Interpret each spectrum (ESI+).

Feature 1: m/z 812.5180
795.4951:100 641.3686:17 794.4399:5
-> C36H78NO18+; most likely C36H74O18 as [M+NH4]+. No structure assigned. Class: Organooxygen compounds. This scan alone may not settle the call. RT 274 s.
Peaks:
- m/z 795.4951 C36H75O18+ (NH3 lost)
Candidates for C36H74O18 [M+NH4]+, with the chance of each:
- CCC(COCCOCCOCCOCCOCCO)(COCCOCCOCCOCCOCCO)COCCOCCOCCOCCOCCO: 0.29
- CCC(COCCOCCOCCOCCO)(COCCOCCOCCOCCO)COCCOCCOCCOCCOCCOCCOCCO (in silico): 0.04
- CCC(CO)(COCCOCCOCCOCCOCCOCCOCCO)COCCOCCOCCOCCOCCOCCOCCOCCO (in silico): 0.03
- none of these: 0.64

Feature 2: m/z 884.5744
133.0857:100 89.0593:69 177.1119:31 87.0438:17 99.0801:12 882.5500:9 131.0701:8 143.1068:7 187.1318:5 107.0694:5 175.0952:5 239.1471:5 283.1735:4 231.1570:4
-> Small ions: 143.1068 C8H15O2+, 131.0701 C6H11O3+, 107.0694 C4H11O3+, 89.0593 C4H9O2+, 87.0438 C4H7O2+. Commonly read as 89.0593 (polyethylene glycol unit), though other structures fit. No confident formula. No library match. RT 274 s.

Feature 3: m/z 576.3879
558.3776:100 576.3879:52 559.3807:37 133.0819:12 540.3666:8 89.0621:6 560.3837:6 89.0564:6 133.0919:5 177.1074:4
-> C33H54NO7+; most likely C33H53NO7 as [M+H]+. No structure assigned. This scan alone may not settle the call. RT 275 s.
Peaks:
- m/z 576.3879 C33H54NO7+ (precursor)
- m/z 558.3776 C33H52NO6+ (H2O lost)
- m/z 540.3666 C33H50NO5+ (2 H2O lost)

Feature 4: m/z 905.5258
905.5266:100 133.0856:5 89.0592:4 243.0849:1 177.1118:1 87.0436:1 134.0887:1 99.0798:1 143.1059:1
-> Small ions: 89.0592 C4H9O2+, 87.0436 C4H7O2+. Commonly read as 89.0592 (polyethylene glycol unit), though other structures fit. No confident formula. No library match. RT 277 s.

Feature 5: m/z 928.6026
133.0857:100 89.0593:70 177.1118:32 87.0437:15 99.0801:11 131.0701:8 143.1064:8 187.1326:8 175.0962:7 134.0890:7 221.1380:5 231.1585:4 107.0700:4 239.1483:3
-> Small ions: 143.1064 C8H15O2+, 131.0701 C6H11O3+, 89.0593 C4H9O2+, 87.0437 C4H7O2+. Commonly read as 89.0593 (polyethylene glycol unit), though other structures fit. No confident formula. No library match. RT 278 s.

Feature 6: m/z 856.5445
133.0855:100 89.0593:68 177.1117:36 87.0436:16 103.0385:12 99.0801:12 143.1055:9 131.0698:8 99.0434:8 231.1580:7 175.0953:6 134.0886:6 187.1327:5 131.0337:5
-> Best ion formula, uncertain: C38H82NO19+. Class: Organooxygen compounds. RT 278 s.
Peaks:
- m/z 231.1580 C12H23O4+
- m/z 187.1327 C10H19O3+
- m/z 177.1117 C8H17O4+
- m/z 175.0953 C8H15O4+
- m/z 143.1055 C8H15O2+
- m/z 131.0698 C6H11O3+
- m/z 131.0337 C5H7O4+
- m/z 103.0385 C4H7O3+
- m/z 99.0801 C6H11O+
- m/z 99.0434 C5H7O2+
- m/z 89.0593 C4H9O2+
- m/z 87.0436 C4H7O2+
Candidates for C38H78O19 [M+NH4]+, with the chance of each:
- CCC(CO)(COCCOCCOCCOCCOCCOCCOCCOCCO)COCCOCCOCCOCCOCCOCCOCCOCCO (in silico): 0.08
- OCCOCCOCCOCCOCCOCCOCCOCCOCCCCOCCOCCOCCOCCOCCOCCOCCOCCOCCO: 0.04
- none of these: 0.88

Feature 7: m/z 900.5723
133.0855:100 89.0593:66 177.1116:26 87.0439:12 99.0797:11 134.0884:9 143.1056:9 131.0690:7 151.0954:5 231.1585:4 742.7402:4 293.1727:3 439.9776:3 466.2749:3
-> Best ion formula, uncertain: C40H86NO20+. RT 279 s.
Peaks:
- m/z 177.1116 C8H17O4+
- m/z 151.0954 C6H15O4+
- m/z 143.1056 C8H15O2+
- m/z 99.0797 C6H11O+
- m/z 89.0593 C4H9O2+
- m/z 87.0439 C4H7O2+

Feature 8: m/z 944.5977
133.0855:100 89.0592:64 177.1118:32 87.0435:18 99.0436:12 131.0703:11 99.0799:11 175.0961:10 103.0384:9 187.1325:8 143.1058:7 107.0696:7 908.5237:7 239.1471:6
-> Best ion formula, uncertain: C42H90NO21+. RT 279 s.
Peaks:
- m/z 187.1325 C10H19O3+
- m/z 177.1118 C8H17O4+
- m/z 175.0961 C8H15O4+
- m/z 143.1058 C8H15O2+
- m/z 131.0703 C6H11O3+
- m/z 107.0696 C4H11O3+
- m/z 103.0384 C4H7O3+
- m/z 99.0799 C6H11O+
- m/z 99.0436 C5H7O2+
- m/z 89.0592 C4H9O2+
- m/z 87.0435 C4H7O2+

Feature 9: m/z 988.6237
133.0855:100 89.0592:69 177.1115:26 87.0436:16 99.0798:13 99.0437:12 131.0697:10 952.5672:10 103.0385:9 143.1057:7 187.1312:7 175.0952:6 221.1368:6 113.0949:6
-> Best ion formula, uncertain: C44H94NO22+. RT 283 s.
Peaks:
- m/z 177.1115 C8H17O4+
- m/z 175.0952 C8H15O4+
- m/z 143.1057 C8H15O2+
- m/z 131.0697 C6H11O3+
- m/z 103.0385 C4H7O3+
- m/z 99.0798 C6H11O+
- m/z 99.0437 C5H7O2+
- m/z 89.0592 C4H9O2+
- m/z 87.0436 C4H7O2+
Candidates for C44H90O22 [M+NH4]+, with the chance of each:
- OCCOCCOCCOCCOCCOCCOCCOCCOCCOCCOCCCCOCCOCCOCCOCCOCCOCCOCCOCCOCCOCCO: 0.08
- CCOCCOCCOCCOCCOCCOCCOCCOCCOCCOCCOCCOCCOCCOCCOCCOCCOCCOCCOCCOCCOCCO (in silico): 0.08
- none of these: 0.84

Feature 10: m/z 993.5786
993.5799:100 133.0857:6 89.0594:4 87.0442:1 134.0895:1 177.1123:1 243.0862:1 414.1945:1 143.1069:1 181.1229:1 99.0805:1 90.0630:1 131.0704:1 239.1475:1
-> Small ions: 143.1069 C8H15O2+, 131.0704 C6H11O3+, 99.0805 C6H11O+, 89.0594 C4H9O2+, 87.0442 C4H7O2+. Commonly read as 89.0594 (polyethylene glycol unit), though other structures fit. No confident formula. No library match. RT 284 s.

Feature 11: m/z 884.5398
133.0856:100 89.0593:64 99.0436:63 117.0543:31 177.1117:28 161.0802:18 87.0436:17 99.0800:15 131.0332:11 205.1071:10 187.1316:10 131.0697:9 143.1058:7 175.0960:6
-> Small ions: 117.0543 C5H9O3+, 89.0593 C4H9O2+, 87.0436 C4H7O2+. Commonly read as 89.0593 (polyethylene glycol unit), though other structures fit. No confident formula. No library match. RT 285 s.

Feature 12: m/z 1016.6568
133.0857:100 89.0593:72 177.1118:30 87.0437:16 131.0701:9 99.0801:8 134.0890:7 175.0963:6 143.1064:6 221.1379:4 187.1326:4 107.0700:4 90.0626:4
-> Small ions: 143.1064 C8H15O2+, 131.0701 C6H11O3+, 89.0593 C4H9O2+, 87.0437 C4H7O2+. Commonly read as 89.0593 (polyethylene glycol unit), though other structures fit. No confident formula. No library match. RT 286 s.

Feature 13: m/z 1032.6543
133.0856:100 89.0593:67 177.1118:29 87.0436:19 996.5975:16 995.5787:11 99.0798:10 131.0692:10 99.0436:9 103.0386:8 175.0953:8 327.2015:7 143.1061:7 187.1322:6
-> Small ions: 103.0386 C4H7O3+, 89.0593 C4H9O2+, 87.0436 C4H7O2+. Commonly read as 89.0593 (polyethylene glycol unit), though other structures fit. No confident formula. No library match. RT 287 s.

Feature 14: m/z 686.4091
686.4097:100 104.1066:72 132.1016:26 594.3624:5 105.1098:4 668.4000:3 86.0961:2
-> Formula candidates: C35H60NO12+ (83% of fragment height). Top candidate: [M+H]+ of C35H59NO12. Under C35H60NO12+: fragments: 668.4000 C35H58NO11+, 594.3624 C32H52NO9+, 132.1016 C6H14NO2+, 104.1066 C5H14NO+. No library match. RT 288 s.

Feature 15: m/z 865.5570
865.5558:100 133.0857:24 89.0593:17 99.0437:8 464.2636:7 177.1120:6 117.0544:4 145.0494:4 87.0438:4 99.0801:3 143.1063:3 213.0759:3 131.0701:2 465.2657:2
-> Small ions: 131.0701 C6H11O3+, 117.0544 C5H9O3+, 89.0593 C4H9O2+, 87.0438 C4H7O2+. Commonly read as 89.0593 (polyethylene glycol unit), though other structures fit. No confident formula. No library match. RT 290 s.

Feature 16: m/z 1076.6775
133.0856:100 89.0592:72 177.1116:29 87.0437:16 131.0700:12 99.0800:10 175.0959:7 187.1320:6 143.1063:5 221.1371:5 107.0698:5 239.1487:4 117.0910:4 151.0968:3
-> Best ion formula, uncertain: C48H102NO24+. RT 290 s.
Peaks:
- m/z 221.1371 C10H21O5+
- m/z 187.1320 C10H19O3+
- m/z 177.1116 C8H17O4+
- m/z 175.0959 C8H15O4+
- m/z 143.1063 C8H15O2+
- m/z 131.0700 C6H11O3+
- m/z 107.0698 C4H11O3+
- m/z 99.0800 C6H11O+
- m/z 89.0592 C4H9O2+
- m/z 87.0437 C4H7O2+
Candidates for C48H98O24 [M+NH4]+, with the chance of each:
- OCCOCCOCCOCCOCCOCCOCCOCCOCCOCCOCCOCCCCOCCOCCOCCOCCOCCOCCOCCOCCOCCOCCOCCO: 0.15
- CCC(COCCOCCOCCOCCOCCOCCOCCO)(COCCOCCOCCOCCOCCOCCOCCO)COCCOCCOCCOCCOCCOCCOCCO (in silico): 0.06
- none of these: 0.79

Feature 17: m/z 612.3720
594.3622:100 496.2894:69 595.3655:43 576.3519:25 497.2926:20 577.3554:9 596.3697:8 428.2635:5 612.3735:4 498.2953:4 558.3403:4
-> Mass differences fit H2O to 594.3622, 2 H2O to 576.3519. Formula candidates: C30H55NNaO10+ (89% of fragment height). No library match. RT 292 s.

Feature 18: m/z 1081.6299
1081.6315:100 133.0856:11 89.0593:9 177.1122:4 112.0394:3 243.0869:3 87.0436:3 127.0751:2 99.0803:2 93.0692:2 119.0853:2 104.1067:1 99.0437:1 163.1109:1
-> Small ions: 127.0751 C7H11O2+, 119.0853 C9H11+, 112.0394 C5H6NO2+, 104.1067 C5H14NO+, 99.0803 C6H11O+, 93.0692 C7H9+, 89.0593 C4H9O2+, 87.0436 C4H7O2+. Commonly read as 89.0593 (polyethylene glycol unit), though other structures fit. No confident formula. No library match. RT 293 s.

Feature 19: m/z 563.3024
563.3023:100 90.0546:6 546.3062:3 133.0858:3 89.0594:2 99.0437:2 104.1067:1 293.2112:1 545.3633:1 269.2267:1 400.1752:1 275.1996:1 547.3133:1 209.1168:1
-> C25H48NaO12+; most likely C25H48O12 as [M+Na]+. No structure assigned. This ion alone may not settle the call. RT 300 s.
Peaks:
- m/z 563.3023 C25H48NaO12+ (precursor)
- m/z 293.2112 C18H29O3+
- m/z 275.1996 C18H27O2+
- m/z 269.2267 C20H29+
- m/z 209.1168 C12H17O3+
- m/z 99.0437 C5H7O2+
- m/z 89.0594 C4H9O2+

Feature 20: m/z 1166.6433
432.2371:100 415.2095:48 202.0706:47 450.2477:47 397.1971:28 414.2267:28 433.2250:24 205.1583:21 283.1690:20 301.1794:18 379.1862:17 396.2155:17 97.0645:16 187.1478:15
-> No confident formula. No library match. RT 302 s.

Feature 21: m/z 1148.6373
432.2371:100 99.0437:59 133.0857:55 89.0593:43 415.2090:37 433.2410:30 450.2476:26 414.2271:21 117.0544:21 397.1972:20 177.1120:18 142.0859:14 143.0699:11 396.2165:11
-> Small ions: 143.0699 C7H11O3+, 117.0544 C5H9O3+, 89.0593 C4H9O2+. Commonly read as 89.0593 (polyethylene glycol unit), though other structures fit. No confident formula. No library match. RT 302 s.

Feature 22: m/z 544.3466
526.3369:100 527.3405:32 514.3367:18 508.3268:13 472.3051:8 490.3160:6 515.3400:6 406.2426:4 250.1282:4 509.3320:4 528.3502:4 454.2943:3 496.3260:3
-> Best ion formula, uncertain: C28H50NO9+. RT 305 s.
Peaks:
- m/z 526.3369 C28H48NO8+ (H2O lost)
- m/z 514.3367 C27H48NO8+ (CH2O lost)
- m/z 508.3268 C28H46NO7+ (2 H2O lost)
- m/z 490.3160 C28H44NO6+ (3 H2O lost)
- m/z 472.3051 C28H42NO5+ (H8O4 lost)
- m/z 406.2426 C19H36NO8+
- m/z 250.1282 C10H20NO6+

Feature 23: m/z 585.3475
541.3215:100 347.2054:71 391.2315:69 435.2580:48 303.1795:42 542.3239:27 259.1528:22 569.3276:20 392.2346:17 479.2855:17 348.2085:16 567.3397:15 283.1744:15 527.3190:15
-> C27H53O13+; most likely C27H52O13 as [M+H]+. No structure assigned. This scan alone may not settle the call. RT 307 s.
Peaks:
- m/z 541.3215 C25H49O12+ (C2H4O lost)
- m/z 479.2855 C23H43O10+
- m/z 435.2580 C21H39O9+
- m/z 391.2315 C19H35O8+
- m/z 347.2054 C17H31O7+
- m/z 303.1795 C15H27O6+
- m/z 283.1744 C12H27O7+
- m/z 259.1528 C13H23O5+

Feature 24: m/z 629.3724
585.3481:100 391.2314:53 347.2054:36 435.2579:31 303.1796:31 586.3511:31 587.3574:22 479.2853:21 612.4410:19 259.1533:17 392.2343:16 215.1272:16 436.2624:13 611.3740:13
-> Best ion formula, uncertain: C29H57O14+. This ion alone may not settle the call. RT 312 s.
Peaks:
- m/z 585.3481 C27H53O13+ (C2H4O lost)
- m/z 479.2853 C23H43O10+
- m/z 435.2579 C21H39O9+
- m/z 391.2314 C19H35O8+
- m/z 347.2054 C17H31O7+
- m/z 303.1796 C15H27O6+
- m/z 259.1533 C13H23O5+
- m/z 215.1272 C11H19O4+

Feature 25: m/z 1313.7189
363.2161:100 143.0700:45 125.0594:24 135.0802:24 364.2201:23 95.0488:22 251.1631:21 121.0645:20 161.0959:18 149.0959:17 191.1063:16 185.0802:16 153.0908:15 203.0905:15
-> Small ions: 149.0959 C10H13O+, 143.0700 C7H11O3+, 135.0802 C9H11O+. No confident formula. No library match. RT 314 s.

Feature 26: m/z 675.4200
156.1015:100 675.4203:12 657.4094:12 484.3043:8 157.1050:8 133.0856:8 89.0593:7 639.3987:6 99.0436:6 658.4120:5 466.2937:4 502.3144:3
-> Mass differences fit H2O to 657.4094. Small ions: 89.0593 C4H9O2+. No confident formula. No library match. RT 316 s.

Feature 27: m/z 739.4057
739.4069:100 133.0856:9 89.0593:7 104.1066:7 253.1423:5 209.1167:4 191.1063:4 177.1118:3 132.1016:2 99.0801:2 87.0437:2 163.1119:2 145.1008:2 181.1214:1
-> C33H64NaO16+; most likely C33H64O16 as [M+Na]+. No structure assigned. This ion alone may not settle the call. RT 318 s.
Peaks:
- m/z 739.4069 C33H64NaO16+ (precursor)
- m/z 253.1423 C14H21O4+
- m/z 209.1167 C12H17O3+
- m/z 191.1063 C12H15O2+
- m/z 181.1214 C11H17O2+
- m/z 177.1118 C8H17O4+
- m/z 163.1119 C11H15O+
- m/z 145.1008 C11H13+
- m/z 99.0801 C6H11O+
- m/z 89.0593 C4H9O2+
- m/z 87.0437 C4H7O2+

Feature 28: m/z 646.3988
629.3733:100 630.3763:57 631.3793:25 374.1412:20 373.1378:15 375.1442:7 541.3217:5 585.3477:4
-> C29H60NO14+; most likely C29H56O14 as [M+NH4]+. No structure assigned. This scan alone may not settle the call. RT 319 s.
Peaks:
- m/z 629.3733 C29H57O14+ (NH3 lost)
- m/z 541.3217 C25H49O12+
Candidates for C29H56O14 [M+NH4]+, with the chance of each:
- C#CCOCCOCCOCCOCCOCCOCCOCCOCCOCCOCCOCCOCCOCCO: 0.13
- none of these: 0.87

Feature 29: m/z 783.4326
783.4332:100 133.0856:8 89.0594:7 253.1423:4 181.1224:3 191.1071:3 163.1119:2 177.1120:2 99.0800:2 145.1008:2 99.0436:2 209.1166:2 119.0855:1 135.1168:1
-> Small ions: 163.1119 C11H15O+, 145.1008 C11H13+, 135.1168 C10H15+, 119.0855 C9H11+, 89.0594 C4H9O2+. Commonly read as 89.0594 (polyethylene glycol unit), though other structures fit. No confident formula. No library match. RT 324 s.

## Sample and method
Organism or sample type: Ostreopsis
Acquired on: LTQ Orbitrap Elite
Preparation in this study: Culture supernatant extracted by solid phase extraction on PPL at pH 2 or pH 8, eluted with methanol; LC-MS/MS on LTQ Orbitrap Elite, HCD 25 fragmentation in some runs.
Material: culture supernatant
Extract: PPL solid phase extraction at pH 8
Method: HCD 25 fragmentation
Study: Non-targted LC-MS/MS of Ostreopsis exometabolome from culture PPL extracts and PLTX standard
Tags: Ostreopsis, DOM, exometabolome
